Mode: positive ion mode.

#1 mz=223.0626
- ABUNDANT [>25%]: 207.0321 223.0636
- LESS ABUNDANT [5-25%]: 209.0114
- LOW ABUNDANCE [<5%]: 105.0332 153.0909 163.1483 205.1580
Reads as siloxane background ion. Estimated probability 0.95. Elutes at 674 s.

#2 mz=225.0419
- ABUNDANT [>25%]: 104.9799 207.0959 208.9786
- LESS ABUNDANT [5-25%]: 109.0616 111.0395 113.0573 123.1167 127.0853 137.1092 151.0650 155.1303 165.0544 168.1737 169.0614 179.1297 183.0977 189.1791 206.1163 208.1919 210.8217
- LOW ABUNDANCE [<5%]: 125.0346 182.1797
Not annotated. Elutes at 681 s.

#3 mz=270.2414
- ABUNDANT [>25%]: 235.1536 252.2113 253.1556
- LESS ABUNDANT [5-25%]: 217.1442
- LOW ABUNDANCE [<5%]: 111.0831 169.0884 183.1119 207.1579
Composition C16H32NO2+; not identified further. A better scan would help confirm this. Much of the strong signal is not assigned to this ion. Elutes at 686 s.

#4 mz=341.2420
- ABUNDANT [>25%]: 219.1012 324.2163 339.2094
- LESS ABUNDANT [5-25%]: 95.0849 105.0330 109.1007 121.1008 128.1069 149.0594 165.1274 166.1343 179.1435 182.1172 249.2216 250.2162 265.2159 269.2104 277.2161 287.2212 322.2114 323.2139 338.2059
Tentative formulas, best first: C18H33N2O4+ (67% of fragment height). If right, neutral C18H32N2O4, [M+H]+. Assuming C18H33N2O4+: main product ions: 324.2163 C18H30NO4+, 287.2212 C16H31O4+, 269.2104 C16H29O3+, 265.2159 C17H29O2+, 250.2162 C16H28NO+, 249.2216 C17H29O+, 182.1172 C10H16NO2+, 179.1435 C12H19O+, 165.1274 C11H17O+, 149.0594 C9H9O2+, 128.1069 C7H14NO+, 121.1008 C9H13+, 109.1007 C8H13+, 105.0330 C7H5O+, 95.0849 C7H11+. Mass differences fit NH3 to 324.2163. Elutes at 687 s.

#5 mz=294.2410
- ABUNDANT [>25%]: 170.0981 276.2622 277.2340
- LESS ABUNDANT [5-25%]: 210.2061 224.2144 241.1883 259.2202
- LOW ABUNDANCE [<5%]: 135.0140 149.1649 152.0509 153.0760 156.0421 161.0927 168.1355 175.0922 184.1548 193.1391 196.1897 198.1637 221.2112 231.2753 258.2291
Best ion formula, uncertain: C18H32NO2+. A better scan would help confirm this. Much of the strong signal is not assigned to this ion. Elutes at 705 s.

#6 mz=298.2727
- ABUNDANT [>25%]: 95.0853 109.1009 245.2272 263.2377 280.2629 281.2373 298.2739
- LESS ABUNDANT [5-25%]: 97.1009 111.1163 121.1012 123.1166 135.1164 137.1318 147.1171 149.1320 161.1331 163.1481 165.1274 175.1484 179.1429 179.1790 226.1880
Composition C18H36NO2+; not identified further. Estimated probability 0.97. Elutes at 713 s.
Peak assignments: 95.0853 = C7H11+ | 97.1009 = C7H13+ | 109.1009 = C8H13+ (C10H23NO2 lost) | 111.1163 = C8H15+ (C10H21NO2 lost) | 121.1012 = C9H13+ (C9H23NO2 lost) | 123.1166 = C9H15+ (C9H21NO2 lost) | 135.1164 = C10H15+ (C8H21NO2 lost) | 137.1318 = C10H17+ (C8H19NO2 lost) | 147.1171 = C11H15+ (C7H21NO2 lost) | 149.1320 = C11H17+ (C7H19NO2 lost) | 161.1331 = C12H17+ (C6H19NO2 lost) | 163.1481 = C12H19+ (C6H17NO2 lost) | 179.1790 = C13H23+ (C5H13NO2 lost) | 263.2377 = C18H31O+ (H2O + NH3 lost) | 280.2629 = C18H34NO+ (H2O lost) | 298.2739 = C18H36NO2+ (precursor)

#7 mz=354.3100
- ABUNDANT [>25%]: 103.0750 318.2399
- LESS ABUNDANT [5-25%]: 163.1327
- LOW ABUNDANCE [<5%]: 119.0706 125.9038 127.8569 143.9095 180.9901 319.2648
Reads as siloxane background ion. A better scan would help confirm this. Estimated probability 0.93. Elutes at 719 s.

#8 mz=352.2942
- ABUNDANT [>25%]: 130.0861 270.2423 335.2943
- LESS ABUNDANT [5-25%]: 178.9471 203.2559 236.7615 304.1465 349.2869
Best ion formula, uncertain: C20H38N3O2+. A better scan would help confirm this. Estimated probability 0.74. Elutes at 721 s.
Peak assignments: 130.0861 = C6H12NO2+ | 270.2423 = C16H32NO2+ (C4H6N2 lost)

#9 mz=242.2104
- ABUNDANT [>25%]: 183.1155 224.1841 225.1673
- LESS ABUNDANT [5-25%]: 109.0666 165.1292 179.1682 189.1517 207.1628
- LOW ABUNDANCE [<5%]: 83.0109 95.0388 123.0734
Composition C14H28NO2+; not identified further. A better scan would help confirm this. Much of the strong signal is not assigned to this ion. Elutes at 728 s.

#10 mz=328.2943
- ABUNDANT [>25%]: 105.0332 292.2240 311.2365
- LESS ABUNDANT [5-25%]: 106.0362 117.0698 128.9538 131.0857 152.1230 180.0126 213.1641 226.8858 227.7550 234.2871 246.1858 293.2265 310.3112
By mass alone: 117.0698 C9H9+. Elutes at 728 s.

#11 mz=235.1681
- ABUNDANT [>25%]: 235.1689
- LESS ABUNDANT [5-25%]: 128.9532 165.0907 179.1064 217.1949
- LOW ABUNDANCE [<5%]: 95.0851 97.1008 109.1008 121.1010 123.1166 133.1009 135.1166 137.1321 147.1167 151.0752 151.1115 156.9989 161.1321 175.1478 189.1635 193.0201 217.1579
C15H23O2+; most likely C15H22O2 as [M+H]+. No structure assigned. Estimated probability 0.92. Elutes at 731 s.
Peak assignments: 95.0851 = C7H11+ (C8H12O2 lost) | 97.1008 = C7H13+ (C8H10O2 lost) | 109.1008 = C8H13+ (C7H10O2 lost) | 121.1010 = C9H13+ (C6H10O2 lost) | 123.1166 = C9H15+ (C6H8O2 lost) | 133.1009 = C10H13+ (C5H10O2 lost) | 135.1166 = C10H15+ (C5H8O2 lost) | 137.1321 = C10H17+ (C5H6O2 lost) | 147.1167 = C11H15+ (C4H8O2 lost) | 151.0752 = C9H11O2+ (C6H12 lost) | 151.1115 = C10H15O+ (C5H8O lost) | 161.1321 = C12H17+ (C3H6O2 lost) | 165.0907 = C10H13O2+ (C5H10 lost) | 175.1478 = C13H19+ (C2H4O2 lost) | 179.1064 = C11H15O2+ (C4H8 lost) | 189.1635 = C14H21+ (CH2O2 lost) | 217.1579 = C15H21O+ (H2O lost) | 235.1689 = C15H23O2+ (precursor)

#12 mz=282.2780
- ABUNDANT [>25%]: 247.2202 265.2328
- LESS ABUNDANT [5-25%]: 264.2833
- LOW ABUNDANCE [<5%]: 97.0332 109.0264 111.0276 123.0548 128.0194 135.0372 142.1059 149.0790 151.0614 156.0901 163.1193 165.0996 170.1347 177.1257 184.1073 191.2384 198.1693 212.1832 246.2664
Composition C18H36NO+; not identified further. A better scan would help confirm this. Much of the strong signal is not assigned to this ion. Elutes at 762 s.

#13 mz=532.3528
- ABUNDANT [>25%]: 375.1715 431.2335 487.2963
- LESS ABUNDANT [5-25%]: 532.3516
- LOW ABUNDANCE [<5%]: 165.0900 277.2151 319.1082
Tentative formulas, best first: C31H51NO4P+ (96% of fragment height). If right, neutral C31H50NO4P, [M+H]+. Assuming C31H51NO4P+: peaks explained: 487.2963 C29H44O4P+, 431.2335 C25H36O4P+, 375.1715 C21H28O4P+. Mass differences fit C2H7N to 487.2963. Elutes at 774 s.

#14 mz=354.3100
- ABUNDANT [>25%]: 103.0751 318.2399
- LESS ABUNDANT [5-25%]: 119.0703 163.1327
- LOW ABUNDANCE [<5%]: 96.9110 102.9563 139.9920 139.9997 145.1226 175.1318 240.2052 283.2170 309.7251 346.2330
By mass alone: 119.0703 C5H11O3+, 103.0751 C5H11O2+. Elutes at 786 s.

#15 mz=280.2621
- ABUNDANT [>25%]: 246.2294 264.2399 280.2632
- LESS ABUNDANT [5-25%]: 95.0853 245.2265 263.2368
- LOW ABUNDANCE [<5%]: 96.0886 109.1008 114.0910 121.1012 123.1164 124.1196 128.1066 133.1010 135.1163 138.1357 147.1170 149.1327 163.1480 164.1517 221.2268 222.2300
Best ion formula, uncertain: C18H34NO+. Elutes at 793 s.

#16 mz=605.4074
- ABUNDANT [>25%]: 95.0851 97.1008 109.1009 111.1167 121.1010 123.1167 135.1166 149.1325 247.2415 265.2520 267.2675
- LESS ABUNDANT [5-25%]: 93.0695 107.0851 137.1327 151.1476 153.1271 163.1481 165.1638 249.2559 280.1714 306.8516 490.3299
Tentative formulas, best first: C41H53N2O2+ (95% of fragment height). By mass alone: 165.1638 C12H21+, 163.1481 C12H19+, 153.1271 C10H17O+, 151.1476 C11H19+, 149.1325 C11H17+, 137.1327 C10H17+, 135.1166 C10H15+, 123.1167 C9H15+, 121.1010 C9H13+, 111.1167 C8H15+, 109.1009 C8H13+, 107.0851 C8H11+, 97.1008 C7H13+, 95.0851 C7H11+, 93.0695 C7H9+. Elutes at 805 s.

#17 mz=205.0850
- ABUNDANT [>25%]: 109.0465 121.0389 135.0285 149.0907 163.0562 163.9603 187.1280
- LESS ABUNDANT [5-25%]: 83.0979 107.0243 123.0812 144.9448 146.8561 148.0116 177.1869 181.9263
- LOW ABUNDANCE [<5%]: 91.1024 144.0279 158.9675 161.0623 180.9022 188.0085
Composition C12H13O3+; not identified further. A better scan would help confirm this. Much of the strong signal is not assigned to this ion. Elutes at 819 s.

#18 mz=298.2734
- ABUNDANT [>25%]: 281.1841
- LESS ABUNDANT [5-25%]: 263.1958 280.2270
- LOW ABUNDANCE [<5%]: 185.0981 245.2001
Best ion formula, uncertain: C18H36NO2+. A better scan would help confirm this. Much of the strong signal is not assigned to this ion. Elutes at 820 s.

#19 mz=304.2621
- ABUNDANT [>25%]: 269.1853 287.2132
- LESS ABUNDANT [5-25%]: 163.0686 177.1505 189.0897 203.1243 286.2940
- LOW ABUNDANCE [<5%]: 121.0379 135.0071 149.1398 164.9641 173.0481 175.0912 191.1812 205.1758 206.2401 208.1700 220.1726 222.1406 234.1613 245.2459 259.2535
Best ion formula, uncertain: C20H34NO+. Much of the strong signal is not assigned to this ion. Elutes at 838 s.

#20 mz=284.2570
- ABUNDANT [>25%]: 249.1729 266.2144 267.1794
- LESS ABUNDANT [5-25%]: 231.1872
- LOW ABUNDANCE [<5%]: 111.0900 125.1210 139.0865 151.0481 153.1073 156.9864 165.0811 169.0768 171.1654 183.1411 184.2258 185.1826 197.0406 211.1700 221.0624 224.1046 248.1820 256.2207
Best ion formula, uncertain: C17H34NO2+. Much of the strong signal is not assigned to this ion. Elutes at 839 s.

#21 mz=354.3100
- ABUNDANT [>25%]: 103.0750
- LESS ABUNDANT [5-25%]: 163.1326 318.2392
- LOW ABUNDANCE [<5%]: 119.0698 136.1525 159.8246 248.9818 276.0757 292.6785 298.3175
Reads as siloxane background ion. A better scan would help confirm this. Estimated probability 0.93. Elutes at 845 s.

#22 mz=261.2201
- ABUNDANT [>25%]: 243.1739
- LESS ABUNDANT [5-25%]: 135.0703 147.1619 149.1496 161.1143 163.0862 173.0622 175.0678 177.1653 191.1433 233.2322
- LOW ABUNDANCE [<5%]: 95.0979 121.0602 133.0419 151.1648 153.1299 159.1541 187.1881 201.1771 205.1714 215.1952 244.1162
Composition C18H29O+; not identified further. A better scan would help confirm this. Much of the strong signal is not assigned to this ion. Elutes at 868 s.

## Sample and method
Species: Homo sapiens
MS platform: LTQ Orbitrap Velos
Time: 3 hours
Method: lipidomics, positive mode
Treatment: mock infection
Material: Calu-3 2B4 cells
Study: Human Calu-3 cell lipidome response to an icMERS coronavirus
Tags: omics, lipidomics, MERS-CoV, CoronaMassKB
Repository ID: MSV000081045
